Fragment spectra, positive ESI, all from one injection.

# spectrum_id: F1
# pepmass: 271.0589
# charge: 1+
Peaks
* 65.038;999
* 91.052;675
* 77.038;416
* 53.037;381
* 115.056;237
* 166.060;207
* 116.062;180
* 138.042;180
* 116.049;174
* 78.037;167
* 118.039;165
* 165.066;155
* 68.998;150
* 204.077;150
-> Ion formula C15H11O5+; adduct and structure open. Much of the strong signal is not assigned to this ion. Eluted at 100 s.

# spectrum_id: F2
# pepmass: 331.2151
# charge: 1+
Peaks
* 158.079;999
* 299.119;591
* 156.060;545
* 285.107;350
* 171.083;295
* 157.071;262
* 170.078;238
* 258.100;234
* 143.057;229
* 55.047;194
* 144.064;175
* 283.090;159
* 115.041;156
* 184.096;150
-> Tentative composition C23H27N2+. This scan alone may not settle the call. Much of the strong signal is not assigned to this ion. Eluted at 104 s.

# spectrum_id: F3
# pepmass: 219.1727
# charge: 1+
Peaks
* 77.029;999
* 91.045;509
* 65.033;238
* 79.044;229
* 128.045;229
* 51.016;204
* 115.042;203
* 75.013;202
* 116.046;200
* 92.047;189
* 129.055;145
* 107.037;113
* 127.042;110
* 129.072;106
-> Ion formula C15H23O+; adduct and structure open. This scan alone may not settle the call. Much of the strong signal is not assigned to this ion. Eluted at 104 s.

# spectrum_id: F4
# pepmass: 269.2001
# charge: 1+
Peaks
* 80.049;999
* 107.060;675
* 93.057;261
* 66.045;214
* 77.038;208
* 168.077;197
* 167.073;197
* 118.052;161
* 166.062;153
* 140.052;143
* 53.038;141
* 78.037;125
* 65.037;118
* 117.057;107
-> [M+H]+ of C18H24N2, probably 6PPD, CC(C)CC(C)Nc1ccc(Nc2ccccc2)cc1. Class: Organonitrogen compounds. Eluted at 109 s.
Peak formulas, by exact mass: 107.060 = C6H7N2+ | 80.049 = C5H6N+ | 77.038 = C6H5+ phenyl | 65.037 = C5H5+ | 53.038 = C4H5+
Possible structures for C18H24N2 [M+H]+ (probability): 6PPD, CC(C)CC(C)Nc1ccc(Nc2ccccc2)cc1 (0.86) | 4-N-hexan-2-yl-1-N-phenylbenzene-1,4-diamine, CCCCC(C)Nc1ccc(Nc2ccccc2)cc1 (0.04) | something else (0.10)

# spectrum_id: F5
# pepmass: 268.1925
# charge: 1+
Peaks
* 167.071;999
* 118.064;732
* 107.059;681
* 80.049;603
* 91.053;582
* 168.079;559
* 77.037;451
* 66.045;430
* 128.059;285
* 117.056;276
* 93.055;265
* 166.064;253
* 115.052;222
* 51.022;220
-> Small ions: 80.049 C5H6N+. Eluted at 110 s.

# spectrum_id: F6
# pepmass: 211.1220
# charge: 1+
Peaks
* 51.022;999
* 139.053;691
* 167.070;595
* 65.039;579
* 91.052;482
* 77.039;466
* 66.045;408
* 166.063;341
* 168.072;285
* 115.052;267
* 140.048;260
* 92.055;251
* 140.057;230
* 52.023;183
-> C14H15N2+; most likely C14H14N2 as [M+H]+. No structure assigned. This scan alone may not settle the call. Eluted at 110 s.
Peak formulas, by exact mass: 140.048 = C10H6N+ | 139.053 = C11H7+ | 77.039 = C6H5+ | 65.039 = C5H5+ | 51.022 = C4H3+

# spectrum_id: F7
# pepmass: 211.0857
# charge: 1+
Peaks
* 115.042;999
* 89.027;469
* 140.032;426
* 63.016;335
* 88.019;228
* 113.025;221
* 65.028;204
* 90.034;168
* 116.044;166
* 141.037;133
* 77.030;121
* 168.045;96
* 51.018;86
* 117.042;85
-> Tentative composition C13H11N2O+. This scan alone may not settle the call. Eluted at 114 s.

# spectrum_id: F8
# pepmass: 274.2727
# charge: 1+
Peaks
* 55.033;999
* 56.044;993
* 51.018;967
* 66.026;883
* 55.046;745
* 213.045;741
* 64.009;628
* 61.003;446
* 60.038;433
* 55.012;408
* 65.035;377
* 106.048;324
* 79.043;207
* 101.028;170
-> Tentative composition C16H36NO2+. This scan alone may not settle the call. Much of the strong signal is not assigned to this ion. Eluted at 115 s.

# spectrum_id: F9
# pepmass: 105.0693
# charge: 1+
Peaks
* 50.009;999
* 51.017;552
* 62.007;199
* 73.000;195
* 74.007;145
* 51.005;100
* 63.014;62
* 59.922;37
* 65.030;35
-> Ion formula C8H9+; adduct and structure open. Much of the strong signal is not assigned to this ion. Eluted at 116 s.

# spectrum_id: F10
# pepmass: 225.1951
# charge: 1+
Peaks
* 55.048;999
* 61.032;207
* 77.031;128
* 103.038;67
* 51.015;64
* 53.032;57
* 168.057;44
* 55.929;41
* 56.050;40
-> Tentative composition C13H25N2O+. This scan alone may not settle the call. Much of the strong signal is not assigned to this ion. Eluted at 118 s.

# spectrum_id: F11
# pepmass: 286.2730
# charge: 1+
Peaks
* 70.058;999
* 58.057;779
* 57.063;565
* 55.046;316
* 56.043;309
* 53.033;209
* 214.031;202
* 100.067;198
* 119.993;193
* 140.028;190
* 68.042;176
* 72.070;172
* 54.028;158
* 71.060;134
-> Tentative composition C17H36NO2+. Much of the strong signal is not assigned to this ion. Eluted at 127 s.

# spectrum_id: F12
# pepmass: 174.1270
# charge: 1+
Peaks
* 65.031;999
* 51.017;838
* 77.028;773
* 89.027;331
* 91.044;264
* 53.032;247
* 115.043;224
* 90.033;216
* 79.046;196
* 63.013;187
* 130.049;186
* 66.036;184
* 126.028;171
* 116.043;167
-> Tentative composition C12H16N+. Much of the strong signal is not assigned to this ion. Eluted at 127 s.

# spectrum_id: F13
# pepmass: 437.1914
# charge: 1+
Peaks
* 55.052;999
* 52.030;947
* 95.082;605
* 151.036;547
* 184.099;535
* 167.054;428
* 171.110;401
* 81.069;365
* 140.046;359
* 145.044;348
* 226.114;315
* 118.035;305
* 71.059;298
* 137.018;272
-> Tentative composition C24H30NaO6+. This scan alone may not settle the call. Eluted at 131 s.
Peak formulas, by exact mass: 167.054 = C5H11O6+ | 151.036 = C6H8NaO3+ | 81.069 = C6H9+ | 55.052 = C4H7+
Possible structures for C24H30O6 [M+Na]+ (probability): Eplerenone, COC(=O)C1CC2=CC(=O)CCC2(C)C23OC2CC2(C)C(CCC24CCC(=O)O4)C13 (0.24) | something else (0.76)

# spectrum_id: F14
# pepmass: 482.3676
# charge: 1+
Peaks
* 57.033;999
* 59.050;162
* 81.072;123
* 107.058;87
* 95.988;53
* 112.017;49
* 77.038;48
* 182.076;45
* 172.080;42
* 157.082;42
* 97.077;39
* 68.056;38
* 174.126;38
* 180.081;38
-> Small ions: 59.050 C3H7O+, 57.033 C3H5O+. Eluted at 131 s.

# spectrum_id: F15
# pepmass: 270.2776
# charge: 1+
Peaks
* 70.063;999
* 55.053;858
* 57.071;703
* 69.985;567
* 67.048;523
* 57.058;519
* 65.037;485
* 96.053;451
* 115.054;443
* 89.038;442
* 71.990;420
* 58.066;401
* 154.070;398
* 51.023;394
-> Ion formula C17H36NO+; adduct and structure open. This scan alone may not settle the call. Much of the strong signal is not assigned to this ion. Eluted at 131 s.

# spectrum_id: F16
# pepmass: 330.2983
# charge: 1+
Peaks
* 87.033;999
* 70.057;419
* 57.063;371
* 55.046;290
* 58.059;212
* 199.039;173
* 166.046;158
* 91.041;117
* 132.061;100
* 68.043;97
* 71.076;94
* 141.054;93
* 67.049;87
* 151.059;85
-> Tentative composition C19H40NO3+. This scan alone may not settle the call. Much of the strong signal is not assigned to this ion. Eluted at 132 s.

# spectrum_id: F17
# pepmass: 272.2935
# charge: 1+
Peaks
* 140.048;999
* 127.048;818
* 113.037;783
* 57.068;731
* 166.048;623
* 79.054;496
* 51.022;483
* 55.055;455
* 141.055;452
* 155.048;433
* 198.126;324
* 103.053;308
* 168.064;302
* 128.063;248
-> Tentative composition C17H38NO+. This scan alone may not settle the call. Much of the strong signal is not assigned to this ion. Eluted at 135 s.

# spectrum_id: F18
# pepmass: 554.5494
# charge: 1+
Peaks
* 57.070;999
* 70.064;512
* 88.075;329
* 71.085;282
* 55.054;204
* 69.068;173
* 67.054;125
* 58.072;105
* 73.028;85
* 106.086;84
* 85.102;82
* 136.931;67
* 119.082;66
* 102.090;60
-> Tentative composition C35H72NO3+. Eluted at 135 s.
Peak formulas, by exact mass: 85.102 = C6H13+ | 73.028 = C3H5O2+ | 71.085 = C5H11+ | 67.054 = C5H7+ | 57.070 = C4H9+ | 55.054 = C4H7+

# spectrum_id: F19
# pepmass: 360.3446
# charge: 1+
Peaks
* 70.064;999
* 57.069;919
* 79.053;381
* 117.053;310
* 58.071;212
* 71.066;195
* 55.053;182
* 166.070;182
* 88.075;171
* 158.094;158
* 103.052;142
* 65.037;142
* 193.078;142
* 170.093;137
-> Small ions: 117.053 C5H9O3+, 88.075 C4H10NO+, 70.064 C4H8N+, 57.069 C4H9+, 55.053 C4H7+. Often a marker: 70.064 (proline immonium); isomers are possible. Formula candidates: C21H46NO3+ (score 0.42, explains 59%). Eluted at 136 s.

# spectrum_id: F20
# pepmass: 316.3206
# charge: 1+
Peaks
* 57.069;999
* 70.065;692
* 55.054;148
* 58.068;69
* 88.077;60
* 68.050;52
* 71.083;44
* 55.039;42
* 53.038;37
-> Tentatively 2-[2-hydroxyethyl(pentadecyl)amino]ethanol, CCCCCCCCCCCCCCCN(CCO)CCO or a related isomer (C19H41NO2, [M+H]+). Class: Organonitrogen compounds. Eluted at 137 s.
Peak formulas, by exact mass: 70.065 = C4H8N+ | 68.050 = C4H6N+ | 57.069 = C4H9+ | 55.054 = C4H7+
Possible structures for C19H41NO2 [M+H]+ (probability): 2-[2-hydroxyethyl(pentadecyl)amino]ethanol, CCCCCCCCCCCCCCCN(CCO)CCO (0.56) | something else (0.44)

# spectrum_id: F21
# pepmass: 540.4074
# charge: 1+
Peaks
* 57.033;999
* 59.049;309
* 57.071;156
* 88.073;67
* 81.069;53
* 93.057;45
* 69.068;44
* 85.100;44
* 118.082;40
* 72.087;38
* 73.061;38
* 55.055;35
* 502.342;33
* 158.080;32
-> Tentative composition C27H58NO9+. Eluted at 137 s.
Peak formulas, by exact mass: 85.100 = C6H13+ | 81.069 = C6H9+ | 69.068 = C5H9+ | 59.049 = C3H7O+ | 57.071 = C4H9+ | 57.033 = C3H5O+
Possible structures for C27H54O9 [M+NH4]+ (probability): C=CCOCC(C)OCC(C)OCC(C)OCC(C)OCC(C)OCC(C)OCC(C)OCC(C)O (in silico) (0.13) | something else (0.87)

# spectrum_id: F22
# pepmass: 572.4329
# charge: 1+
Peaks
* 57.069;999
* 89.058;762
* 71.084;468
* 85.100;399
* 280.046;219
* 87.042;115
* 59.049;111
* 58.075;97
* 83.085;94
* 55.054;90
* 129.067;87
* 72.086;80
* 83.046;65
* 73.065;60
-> Tentatively CCCCCCCCCCOCCOCCOCCOCCOCCOCCOCCOCCOCCO or a related isomer (C28H58O10, [M+NH4]+). Eluted at 138 s.
Peak formulas, by exact mass: 89.058 = C4H9O2+ | 85.100 = C6H13+ | 83.085 = C6H11+ | 73.065 = C4H9O+ | 71.084 = C5H11+ | 59.049 = C3H7O+ | 57.069 = C4H9+ | 55.054 = C4H7+
Possible structures for C28H58O10 [M+NH4]+ (probability): CCCCCCCCCCOCCOCCOCCOCCOCCOCCOCCOCCOCCO (0.54) | something else (0.46)

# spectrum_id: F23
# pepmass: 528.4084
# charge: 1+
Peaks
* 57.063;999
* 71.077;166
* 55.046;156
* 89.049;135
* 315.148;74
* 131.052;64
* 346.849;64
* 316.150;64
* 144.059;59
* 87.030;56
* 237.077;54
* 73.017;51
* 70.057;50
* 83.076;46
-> Tentative composition C26H58NO9+. This scan alone may not settle the call. Much of the strong signal is not assigned to this ion. Eluted at 139 s.

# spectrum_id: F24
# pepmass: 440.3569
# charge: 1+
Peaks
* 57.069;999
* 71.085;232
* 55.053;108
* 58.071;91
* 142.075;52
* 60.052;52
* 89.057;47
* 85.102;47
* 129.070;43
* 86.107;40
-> C22H50NO7+; most likely C22H46O7 as [M+NH4]+. No structure assigned. Class: Organooxygen compounds. Eluted at 139 s.
Peak formulas, by exact mass: 129.070 = C10H9+ | 85.102 = C6H13+ | 71.085 = C5H11+ | 57.069 = C4H9+ | 55.053 = C4H7+
Possible structures for C22H46O7 [M+NH4]+ (probability): CCCCCCCCCCOCCOCCOCCOCCOCCOCCO (0.50) | something else (0.50)

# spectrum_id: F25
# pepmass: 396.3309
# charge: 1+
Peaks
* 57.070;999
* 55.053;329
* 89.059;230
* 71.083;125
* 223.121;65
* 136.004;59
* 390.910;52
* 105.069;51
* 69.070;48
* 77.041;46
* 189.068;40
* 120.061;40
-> Tentative composition C20H46NO6+. Eluted at 141 s.
Peak formulas, by exact mass: 105.069 = C8H9+ | 89.059 = C4H9O2+ | 69.070 = C5H9+ | 57.070 = C4H9+ | 55.053 = C4H7+
Possible structures for C20H42O6 [M+NH4]+ (probability): 2-[2-[2-[2-(2-decoxyethoxy)ethoxy]ethoxy]ethoxy]ethanol, CCCCCCCCCCOCCOCCOCCOCCOCCO (0.16) | CCCCC(CC)CCCOCCOCCOCCOCCOCCO (0.06) | CCCCCCC(C)CCOCCOCCOCCOCCOCCO (0.04) | something else (0.74)

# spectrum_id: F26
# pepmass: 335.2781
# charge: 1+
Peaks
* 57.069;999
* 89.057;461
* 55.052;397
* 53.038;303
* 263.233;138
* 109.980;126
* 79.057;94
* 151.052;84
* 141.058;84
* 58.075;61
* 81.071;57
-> Tentatively 2-[2-[2-(2-decoxyethoxy)ethoxy]ethoxy]ethanol, CCCCCCCCCCOCCOCCOCCOCCO or a related isomer (C18H38O5, [M+H]+). This scan alone may not settle the call. Eluted at 141 s.
Peak formulas, by exact mass: 57.069 = C4H9+ | 53.038 = C4H5+
Possible structures for C18H38O5 [M+H]+ (probability): 2-[2-[2-(2-decoxyethoxy)ethoxy]ethoxy]ethanol, CCCCCCCCCCOCCOCCOCCOCCO (0.50) | something else (0.50)

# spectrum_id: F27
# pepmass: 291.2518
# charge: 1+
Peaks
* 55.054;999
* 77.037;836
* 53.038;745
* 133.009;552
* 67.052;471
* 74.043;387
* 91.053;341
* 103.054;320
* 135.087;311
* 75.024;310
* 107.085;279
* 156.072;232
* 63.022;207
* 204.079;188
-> Tentative composition C16H35O4+. This scan alone may not settle the call. Eluted at 142 s.
Peak formulas, by exact mass: 107.085 = C8H11+ | 91.053 = C7H7+ | 77.037 = C6H5+ | 63.022 = C5H3+ | 55.054 = C4H7+ | 53.038 = C4H5+

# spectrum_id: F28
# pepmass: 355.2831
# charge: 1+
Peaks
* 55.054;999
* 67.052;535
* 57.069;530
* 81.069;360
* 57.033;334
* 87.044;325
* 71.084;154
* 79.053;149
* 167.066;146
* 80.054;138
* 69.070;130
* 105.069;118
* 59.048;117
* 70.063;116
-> Small ions: 87.044 C4H7O2+, 71.084 C5H11+, 70.063 C4H8N+, 69.070 C5H9+, 59.048 C3H7O+, 57.069 C4H9+, 57.033 C3H5O+, 55.054 C4H7+. Eluted at 148 s.

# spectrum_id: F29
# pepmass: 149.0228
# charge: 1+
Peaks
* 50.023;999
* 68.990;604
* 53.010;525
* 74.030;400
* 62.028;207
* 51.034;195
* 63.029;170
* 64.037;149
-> Tentative composition C8H5O3+. Much of the strong signal is not assigned to this ion. Eluted at 149 s.

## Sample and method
Sample origin: Antarctic bacteria
MS platform: Agilent QTOF
Study design: Antarctic bacterial strains were grown in several culture media and exposed to elicitors (sodium nitroprusside, lipopolysaccharide, coculture) to activate silent secondary metabolite production. Ethyl acetate extracts were profiled by LC-QTOF-MS/MS and molecular networking, with uninoculated media as controls.
Preparation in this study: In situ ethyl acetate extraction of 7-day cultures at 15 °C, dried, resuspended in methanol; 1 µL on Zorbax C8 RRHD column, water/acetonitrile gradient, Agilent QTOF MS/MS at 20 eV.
Medium: IMA
Title: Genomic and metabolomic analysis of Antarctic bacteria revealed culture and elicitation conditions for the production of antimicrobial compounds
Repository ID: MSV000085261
